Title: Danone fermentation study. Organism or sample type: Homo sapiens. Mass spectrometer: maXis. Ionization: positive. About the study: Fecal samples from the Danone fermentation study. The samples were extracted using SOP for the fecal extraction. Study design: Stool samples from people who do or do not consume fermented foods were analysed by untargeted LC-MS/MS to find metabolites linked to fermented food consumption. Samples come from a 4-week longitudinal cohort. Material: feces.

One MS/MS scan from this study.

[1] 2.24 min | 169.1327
81.069 5.4 C6H9+ (C3H8N2O lost);
94.045 2.6;
95.059 2.4 C5H7N2+ (C4H10O lost);
95.084 13.8;
100.105 3.1;
105.062 2.7;
107.078 3.1;
109.069 3.6;
111.079 2.7 C7H11O+ (C2H6N2 lost);
123.078 12.6;
125.091 2.2;
127.984 2.3;
139.124 2.6;
141.072 3.0;
141.088 2.8;
147.048 3.9;
149.010 6.1;
151.076 3.9;
151.122 45.8 C9H15N2+ (H2O lost);
153.088 8.0;
158.059 3.0;
169.133 100.0 C9H17N2O+ (precursor)
-> Likely formula C9H16N2O ([M+H]+, ion C9H17N2O+). A better scan would help confirm this. (p = 0.74)
